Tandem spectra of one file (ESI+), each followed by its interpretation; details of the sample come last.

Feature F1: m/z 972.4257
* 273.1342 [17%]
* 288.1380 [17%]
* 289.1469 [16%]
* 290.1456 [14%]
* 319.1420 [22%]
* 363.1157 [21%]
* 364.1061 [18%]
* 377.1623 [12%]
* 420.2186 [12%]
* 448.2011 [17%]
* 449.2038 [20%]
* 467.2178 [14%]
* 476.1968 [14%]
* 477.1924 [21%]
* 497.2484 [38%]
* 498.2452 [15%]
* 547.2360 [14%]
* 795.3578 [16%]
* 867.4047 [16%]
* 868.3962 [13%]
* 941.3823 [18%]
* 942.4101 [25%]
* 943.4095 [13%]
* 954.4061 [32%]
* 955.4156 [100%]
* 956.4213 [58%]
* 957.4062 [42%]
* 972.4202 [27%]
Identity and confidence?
Losses from the precursor: H2O to 954.4061, CH2O to 942.4101, CH5N to 941.3823. No confident formula. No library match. tR 18.9 min.

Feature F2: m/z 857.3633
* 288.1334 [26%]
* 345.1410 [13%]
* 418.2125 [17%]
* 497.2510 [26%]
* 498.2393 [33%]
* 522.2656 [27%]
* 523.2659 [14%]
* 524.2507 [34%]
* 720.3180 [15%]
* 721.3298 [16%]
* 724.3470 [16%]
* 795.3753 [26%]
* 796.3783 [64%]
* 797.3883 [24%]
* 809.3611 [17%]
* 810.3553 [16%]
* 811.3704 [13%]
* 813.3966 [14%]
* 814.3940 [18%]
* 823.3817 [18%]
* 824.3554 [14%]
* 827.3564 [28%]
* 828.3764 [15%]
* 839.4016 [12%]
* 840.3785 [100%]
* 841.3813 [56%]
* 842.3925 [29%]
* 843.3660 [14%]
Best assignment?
Losses from the precursor: CH2O to 827.3564, CH4S to 809.3611. No confident formula. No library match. tR 18.9 min.

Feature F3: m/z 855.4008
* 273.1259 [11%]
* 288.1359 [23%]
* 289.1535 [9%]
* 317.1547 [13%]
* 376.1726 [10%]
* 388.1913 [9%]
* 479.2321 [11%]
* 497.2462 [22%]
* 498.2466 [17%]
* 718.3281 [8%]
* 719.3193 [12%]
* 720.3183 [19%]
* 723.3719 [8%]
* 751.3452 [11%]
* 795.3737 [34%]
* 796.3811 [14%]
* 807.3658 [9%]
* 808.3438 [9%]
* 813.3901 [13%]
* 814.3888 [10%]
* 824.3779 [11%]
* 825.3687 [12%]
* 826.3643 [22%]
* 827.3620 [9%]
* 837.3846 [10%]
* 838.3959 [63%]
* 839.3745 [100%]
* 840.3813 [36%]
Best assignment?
Losses from the precursor: C2H2O to 813.3901, C2H4O2 to 795.3737. No confident formula. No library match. tR 18.9 min.

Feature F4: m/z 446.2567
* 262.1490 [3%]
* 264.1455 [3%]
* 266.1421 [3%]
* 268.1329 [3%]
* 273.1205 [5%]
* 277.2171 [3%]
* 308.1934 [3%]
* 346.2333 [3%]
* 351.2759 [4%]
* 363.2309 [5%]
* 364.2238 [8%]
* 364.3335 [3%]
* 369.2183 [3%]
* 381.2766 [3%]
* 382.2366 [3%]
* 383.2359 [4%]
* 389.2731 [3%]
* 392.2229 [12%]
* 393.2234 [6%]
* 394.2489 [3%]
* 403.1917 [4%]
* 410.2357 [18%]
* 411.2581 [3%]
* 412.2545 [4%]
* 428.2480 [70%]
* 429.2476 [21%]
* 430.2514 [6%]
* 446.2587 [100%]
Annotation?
Losses from the precursor: H2O to 428.2480, 2 H2O to 410.2357, 3 H2O to 392.2229. Ranked ion formulas (unconfirmed): C20H41NNaO6S+ (score 0.09, explains 80%). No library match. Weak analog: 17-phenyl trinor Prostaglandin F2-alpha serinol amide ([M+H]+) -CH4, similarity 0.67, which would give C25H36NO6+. tR 18.9 min.

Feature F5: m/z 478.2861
* 268.1403 [3%]
* 364.2283 [5%] <C24H30NO2+ loss of C2H10O5>
* 365.2336 [2%]
* 392.2207 [4%]
* 410.2310 [7%] <C25H32NO4+ loss of CH8O3>
* 428.2509 [26%]
* 429.2501 [6%]
* 446.2570 [100%] <C25H36NO6+ loss of CH4O>
* 447.2589 [25%]
* 448.2566 [5%]
Which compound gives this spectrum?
Ion formula probably C26H40NO7+. tR 19.0 min.

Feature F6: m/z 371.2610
* 91.0538 [5%] <C7H7+>
* 95.0834 [3%]
* 105.0716 [10%] <C8H9+>
* 107.0809 [5%]
* 117.0733 [2%]
* 119.0851 [2%]
* 121.0988 [2%]
* 293.2078 [4%]
* 307.2430 [10%] <C23H31+ loss of CH2O2 + H2O>
* 317.2318 [3%]
* 325.2527 [100%] <C23H33O+ loss of CH2O2>
* 326.2564 [18%]
* 327.2576 [3%]
* 335.2420 [12%]
* 336.2344 [5%]
* 337.2409 [2%]
* 353.2490 [22%] <C24H33O2+ loss of H2O>
* 354.2390 [6%]
* 355.2541 [2%]
* 371.2592 [41%] <C24H35O3+ (precursor)>
Best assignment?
Ion formula probably C24H35O3+. Possibly formed in the source. tR 19.1 min.

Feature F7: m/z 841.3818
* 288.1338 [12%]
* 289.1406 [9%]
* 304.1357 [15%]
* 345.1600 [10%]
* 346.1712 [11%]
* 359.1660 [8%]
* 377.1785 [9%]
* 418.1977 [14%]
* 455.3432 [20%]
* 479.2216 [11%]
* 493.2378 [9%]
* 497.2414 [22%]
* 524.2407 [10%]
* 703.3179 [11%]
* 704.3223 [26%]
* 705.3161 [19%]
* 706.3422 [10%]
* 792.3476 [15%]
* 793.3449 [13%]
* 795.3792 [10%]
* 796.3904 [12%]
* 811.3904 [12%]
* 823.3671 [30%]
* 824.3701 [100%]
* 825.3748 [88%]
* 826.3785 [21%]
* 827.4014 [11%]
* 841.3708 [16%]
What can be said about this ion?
Losses from the precursor: H2O to 823.3671, CH2O2 to 795.3792. No confident formula. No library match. tR 19.2 min.

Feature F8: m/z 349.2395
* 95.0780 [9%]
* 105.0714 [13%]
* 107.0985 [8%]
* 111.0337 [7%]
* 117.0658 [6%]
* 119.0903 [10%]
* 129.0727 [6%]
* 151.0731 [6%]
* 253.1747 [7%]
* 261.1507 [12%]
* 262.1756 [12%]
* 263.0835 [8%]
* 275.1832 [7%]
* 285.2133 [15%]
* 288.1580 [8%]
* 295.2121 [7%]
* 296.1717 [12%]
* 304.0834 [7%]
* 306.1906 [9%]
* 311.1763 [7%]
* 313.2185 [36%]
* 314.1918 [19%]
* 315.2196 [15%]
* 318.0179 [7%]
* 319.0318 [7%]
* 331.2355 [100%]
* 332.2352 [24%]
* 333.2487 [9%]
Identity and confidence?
Losses from the precursor: 2 H2O to 313.2185. No confident formula. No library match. tR 19.2 min.

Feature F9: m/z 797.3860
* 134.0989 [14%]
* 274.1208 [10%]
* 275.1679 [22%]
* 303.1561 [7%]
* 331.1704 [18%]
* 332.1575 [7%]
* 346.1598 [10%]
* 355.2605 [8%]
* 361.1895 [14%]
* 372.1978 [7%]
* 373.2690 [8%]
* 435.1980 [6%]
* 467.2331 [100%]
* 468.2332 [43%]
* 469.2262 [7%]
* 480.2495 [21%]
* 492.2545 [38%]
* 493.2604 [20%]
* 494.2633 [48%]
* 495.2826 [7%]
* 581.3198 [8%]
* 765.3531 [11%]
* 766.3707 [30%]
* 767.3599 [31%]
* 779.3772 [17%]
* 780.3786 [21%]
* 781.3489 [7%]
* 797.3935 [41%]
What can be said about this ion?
Losses from the precursor: H2O to 779.3772, CH4O to 765.3531. No confident formula. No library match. tR 19.6 min.

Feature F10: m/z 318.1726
* 91.0544 [20%] <C7H7+>
* 94.0664 [8%] <C6H8N+>
* 95.0204 [8%]
* 95.0853 [42%] <C7H11+>
* 97.0243 [43%]
* 103.0612 [9%]
* 104.0498 [14%] <C7H6N+>
* 105.0710 [36%] <C8H9+>
* 105.1334 [8%]
* 108.0630 [9%]
* 111.0446 [37%] <C6H7O2+>
* 117.0631 [13%]
* 119.0850 [9%] <C9H11+ loss of C9H13NO4>
* 121.1063 [21%]
* 122.0928 [8%]
* 123.0824 [20%] <C8H11O+ loss of C10H13NO3>
* 125.1182 [10%]
* 128.0596 [9%]
* 132.0473 [18%]
* 139.1198 [9%]
* 264.1424 [15%]
* 279.1860 [9%]
* 282.1490 [100%] <C18H20NO2+ loss of 2 H2O>
* 283.1612 [10%]
* 298.1404 [10%]
* 300.1548 [93%]
* 301.1696 [24%]
* 316.3127 [12%]
What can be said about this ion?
Ion formula probably C18H24NO4+. tR 19.6 min.

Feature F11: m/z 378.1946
* 115.0515 [3%]
* 282.1530 [3%]
* 284.1504 [10%] <C14H22NO5+ loss of C6H6O>
* 292.1382 [4%]
* 300.1789 [2%]
* 302.1401 [35%] <C17H20NO4+ loss of C3H8O2>
* 303.1400 [4%]
* 310.1429 [20%] <C19H20NO3+ loss of CH8O3>
* 311.1541 [2%]
* 328.1561 [100%] <C19H22NO4+ loss of CH6O2>
* 329.1602 [28%]
* 330.1676 [15%] <C19H24NO4+ loss of CH4O2>
* 332.1934 [7%]
* 348.1842 [9%] <C19H26NO5+ loss of CH2O>
* 349.1810 [3%]
* 360.1817 [57%] <C20H26NO5+ loss of H2O>
* 361.1902 [16%]
* 362.1841 [3%]
* 378.1932 [43%] <C20H28NO6+ (precursor)>
Annotation?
Ion formula probably C20H28NO6+. tR 19.8 min.

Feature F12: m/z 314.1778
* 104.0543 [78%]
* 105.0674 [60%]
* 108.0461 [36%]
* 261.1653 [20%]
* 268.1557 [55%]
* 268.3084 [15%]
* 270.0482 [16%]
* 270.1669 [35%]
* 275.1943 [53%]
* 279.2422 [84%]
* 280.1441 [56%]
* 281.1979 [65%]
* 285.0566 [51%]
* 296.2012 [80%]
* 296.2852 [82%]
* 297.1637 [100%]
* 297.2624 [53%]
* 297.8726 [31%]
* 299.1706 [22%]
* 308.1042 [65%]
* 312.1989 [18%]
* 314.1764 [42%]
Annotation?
Ion formula probably C19H24NO3+. Another ion of the same compound would help confirm this. Some main peaks are unassigned, so the spectrum may be mixed. tR 19.8 min.

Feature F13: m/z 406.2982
* 105.0697 [7%] <C8H9+>
* 107.0838 [4%] <C8H11+>
* 109.1020 [2%]
* 119.0898 [3%]
* 133.1086 [2%]
* 271.1689 [4%]
* 293.1941 [2%]
* 307.2357 [2%]
* 317.2203 [2%]
* 325.2513 [7%] <C23H33O+ loss of CH7NO3>
* 335.2374 [23%] <C24H31O+ loss of H9NO3>
* 336.2431 [7%]
* 351.2346 [3%]
* 353.2503 [90%] <C24H33O2+ loss of 2 H2O + NH3>
* 354.2539 [25%]
* 355.2593 [4%]
* 371.2599 [100%] <C24H35O3+ loss of H2O + NH3>
* 372.2654 [21%]
* 373.2638 [4%]
* 389.2727 [10%] <C24H37O4+ loss of NH3>
* 406.2988 [27%] <C24H40NO4+ (precursor)>
What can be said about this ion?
Tentatively 3,12-Diketocholanic acid, CC(CCC(=O)O)C1CCC2C3CCC4CC(=O)CCC4(C)C3CC(=O)C12C (C24H36O4, [M+NH4]+). tR 20.0 min.
Ranked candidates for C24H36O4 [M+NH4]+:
  3,12-Diketocholanic acid, CC(CCC(=O)O)C1CCC2C3CCC4CC(=O)CCC4(C)C3CC(=O)C12C: 57%
  3beta-Hydroxy-19-oxochol-5-en-24-oic Acid, CC(CCC(=O)O)C1CCC2C3CC=C4CC(O)CCC4(C=O)C3CCC12C: 4%
  CC(CCC(=O)O)C1CC(=O)C2=C3CCC4CC(O)CCC4(C)C3CCC21C: 4%
  other: 35%

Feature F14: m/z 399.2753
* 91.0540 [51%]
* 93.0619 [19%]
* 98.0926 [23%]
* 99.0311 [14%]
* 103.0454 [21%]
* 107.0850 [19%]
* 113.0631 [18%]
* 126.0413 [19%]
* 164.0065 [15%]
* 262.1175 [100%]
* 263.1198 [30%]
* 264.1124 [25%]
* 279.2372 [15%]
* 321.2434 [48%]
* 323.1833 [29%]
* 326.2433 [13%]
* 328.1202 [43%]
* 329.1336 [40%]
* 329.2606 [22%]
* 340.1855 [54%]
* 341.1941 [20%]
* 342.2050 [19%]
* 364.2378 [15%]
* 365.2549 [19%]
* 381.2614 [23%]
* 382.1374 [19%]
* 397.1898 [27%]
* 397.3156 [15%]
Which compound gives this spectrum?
Losses from the precursor: H2O to 381.2614, H2O + NH3 to 364.2378. No confident formula. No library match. tR 20.1 min.

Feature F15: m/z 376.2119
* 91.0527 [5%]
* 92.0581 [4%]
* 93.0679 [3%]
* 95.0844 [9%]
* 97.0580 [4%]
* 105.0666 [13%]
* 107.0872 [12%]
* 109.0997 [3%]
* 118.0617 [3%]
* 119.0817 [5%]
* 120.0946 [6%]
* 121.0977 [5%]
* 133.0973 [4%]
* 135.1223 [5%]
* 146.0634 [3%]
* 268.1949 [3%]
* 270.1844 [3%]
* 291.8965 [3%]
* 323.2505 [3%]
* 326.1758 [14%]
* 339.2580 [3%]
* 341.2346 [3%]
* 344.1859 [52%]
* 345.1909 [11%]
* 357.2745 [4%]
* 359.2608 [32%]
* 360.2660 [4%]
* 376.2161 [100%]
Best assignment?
Losses from the precursor: CH4O to 344.1859. Small ions: 107.0872 C8H11+. No confident formula. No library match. tR 20.2 min.

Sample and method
Source: Micromonospora aurantiaca
Acquired on: micrOTOF-Q II
Preparation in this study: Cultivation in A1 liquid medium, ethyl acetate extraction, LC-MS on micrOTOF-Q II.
Extract: ethyl acetate
Medium: A1 liquid medium
Material: culture extract
Title: Dataset Creation from GNPS Molcular Networking - LOTE03
